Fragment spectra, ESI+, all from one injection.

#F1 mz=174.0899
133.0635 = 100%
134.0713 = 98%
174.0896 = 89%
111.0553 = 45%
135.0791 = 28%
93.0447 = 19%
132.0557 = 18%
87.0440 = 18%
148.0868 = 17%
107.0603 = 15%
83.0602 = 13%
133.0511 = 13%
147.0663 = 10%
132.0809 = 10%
Low-mass fragments fit 147.0663 C7H7N4+, 134.0713 C7H8N3+, 133.0511 C6H5N4+, 132.0809 C9H10N+, 132.0557 C7H6N3+, 107.0603 C6H7N2+. RT 10.5 min.

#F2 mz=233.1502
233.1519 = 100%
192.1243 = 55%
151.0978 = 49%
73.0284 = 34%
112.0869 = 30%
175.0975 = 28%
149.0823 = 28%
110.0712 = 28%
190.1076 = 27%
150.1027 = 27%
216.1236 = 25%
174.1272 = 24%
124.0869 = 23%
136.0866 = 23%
Best ion formula, uncertain: C11H17N6+. Another ion of the same compound would help confirm this. RT 10.6 min.
Annotated peaks: 110.0712 C5H8N3+; 112.0869 C5H10N3+; 124.0869 C6H10N3+; 136.0866 C7H10N3+; 149.0823 C7H9N4+; 150.1027 C8H12N3+; 151.0978 C7H11N4+; 175.0975 C9H11N4+; 190.1076 C9H12N5+; 192.1243 C9H14N5+; 216.1236 C11H14N5+; 233.1519 C11H17N6+ (precursor)

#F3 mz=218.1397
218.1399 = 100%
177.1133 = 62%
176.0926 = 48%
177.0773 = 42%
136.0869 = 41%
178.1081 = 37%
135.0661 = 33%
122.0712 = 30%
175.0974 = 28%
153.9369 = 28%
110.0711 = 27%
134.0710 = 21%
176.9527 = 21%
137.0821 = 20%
Best ion formula, uncertain: C11H16N5+. RT 10.5 min.
Annotated peaks: 110.0711 C5H8N3+; 122.0712 C6H8N3+; 134.0710 C7H8N3+; 135.0661 C6H7N4+; 136.0869 C7H10N3+; 137.0821 C6H9N4+; 175.0974 C9H11N4+; 176.0926 C8H10N5+; 178.1081 C8H12N5+; 218.1399 C11H16N5+ (precursor)

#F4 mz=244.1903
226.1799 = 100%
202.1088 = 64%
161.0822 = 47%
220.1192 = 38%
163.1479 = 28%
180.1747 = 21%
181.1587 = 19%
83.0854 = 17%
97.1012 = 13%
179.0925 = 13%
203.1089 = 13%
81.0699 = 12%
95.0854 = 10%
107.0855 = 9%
C13H26NO3+; most likely C13H25NO3 as [M+H]+. No structure assigned. RT 10.4 min.
Structure candidates for C13H25NO3 [M+H]+, most likely first: 13-amino-13-oxotridecanoic acid, NC(=O)CCCCCCCCCCCC(=O)O (in silico) (13%); 12-formamidododecanoic acid, O=CNCCCCCCCCCCCC(=O)O (3%); none of these (84%)
Annotated peaks: 81.0699 C6H9+; 83.0854 C6H11+; 95.0854 C7H11+; 97.1012 C7H13+; 107.0855 C8H11+; 163.1479 C12H19+; 180.1747 C12H22N+; 181.1587 C12H21O+; 226.1799 C13H24NO2+

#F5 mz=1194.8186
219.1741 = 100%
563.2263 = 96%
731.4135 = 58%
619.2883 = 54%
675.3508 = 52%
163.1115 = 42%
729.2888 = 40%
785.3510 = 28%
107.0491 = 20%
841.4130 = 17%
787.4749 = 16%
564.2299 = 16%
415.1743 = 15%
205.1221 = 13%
[M+NH4]+ of C73H108O12, probably Antioxidant 1010, CC(C)(C)c1cc(CCC(=O)OCC(COC(=O)CCc2cc(C(C)(C)C)c(O)c(C(C)(C)C)c2)(COC(=O)CCc2cc(C(C)(C)C)c(O)c(C(C)(C)C)c2)COC(=O)CCc2cc(C(C)(C)C)c(O)c(C(C)(C)C)c2)cc(C(C)(C)C)c1O. RT 10.6 min.
Structure candidates for C73H108O12 [M+NH4]+, most likely first: Antioxidant 1010, CC(C)(C)c1cc(CCC(=O)OCC(COC(=O)CCc2cc(C(C)(C)C)c(O)c(C(C)(C)C)c2)(COC(=O)CCc2cc(C(C)(C)C)c(O)c(C(C)(C)C)c2)COC(=O)CCc2cc(C(C)(C)C)c(O)c(C(C)(C)C)c2)cc(C(C)(C)C)c1O (84%); none of these (16%)
Annotated peaks: 107.0491 C7H7O+ hydroxybenzyl; 163.1115 C11H15O+; 205.1221 C13H17O2+; 219.1741 C15H23O+ from *Cc1cc(C(C)(C)C)c(O)c(C(C)(C)C)c1; 415.1743 C23H27O7+; 675.3508 C40H51O9+; 729.2888 C41H45O12+; 731.4135 C44H59O9+; 785.3510 C45H53O12+; 787.4749 C48H67O9+; 841.4130 C49H61O12+

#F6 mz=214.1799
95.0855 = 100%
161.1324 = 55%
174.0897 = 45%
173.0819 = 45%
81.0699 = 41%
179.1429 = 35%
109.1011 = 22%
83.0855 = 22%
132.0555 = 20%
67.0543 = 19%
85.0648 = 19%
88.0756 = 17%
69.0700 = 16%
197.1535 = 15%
C12H24NO2+; most likely C12H20O2 as [M+NH4]+. No structure assigned. RT 10.6 min.
Annotated peaks: 67.0543 C5H7+; 69.0700 C5H9+; 81.0699 C6H9+; 83.0855 C6H11+; 85.0648 C5H9O+; 95.0855 C7H11+; 109.1011 C8H13+; 161.1324 C12H17+; 179.1429 C12H19O+; 197.1535 C12H21O2+

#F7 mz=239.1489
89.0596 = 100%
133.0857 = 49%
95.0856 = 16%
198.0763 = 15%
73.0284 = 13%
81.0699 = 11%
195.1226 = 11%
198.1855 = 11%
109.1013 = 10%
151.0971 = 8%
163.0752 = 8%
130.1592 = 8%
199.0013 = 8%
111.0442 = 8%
[M+H]+ of C10H22O6, probably pentaethylene glycol, OCCOCCOCCOCCOCCO. RT 10.5 min.
Structure candidates for C10H22O6 [M+H]+, most likely first: pentaethylene glycol, OCCOCCOCCOCCOCCO (76%); none of these (24%)
Annotated peaks: 73.0284 C3H5O2+; 81.0699 C6H9+; 89.0596 C4H9O2+ from *CCOCCO; 95.0856 C7H11+; 109.1013 C8H13+; 111.0442 C6H7O2+; 133.0857 C6H13O3+ from *CCOCCOCCO; 151.0971 C6H15O4+ from *OCCOCCOCCO; 195.1226 C8H19O5+

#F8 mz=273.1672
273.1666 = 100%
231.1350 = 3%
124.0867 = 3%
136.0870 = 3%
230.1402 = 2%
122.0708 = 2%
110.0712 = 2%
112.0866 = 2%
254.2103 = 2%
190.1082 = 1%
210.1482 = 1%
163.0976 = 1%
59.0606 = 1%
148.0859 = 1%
Best ion formula, uncertain: C12H26NaO5+. Another ion of the same compound would help confirm this. RT 10.6 min.

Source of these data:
Source given for the study: built environment
Mass spectrometer: Q Exactive
Surface location: floor_addIfOfficeOrLab
Method: C18 positive ESI Q Exactive Plus
Setting: teaching building
Material: metal surface swab
Extract: 50% ethanol
Study: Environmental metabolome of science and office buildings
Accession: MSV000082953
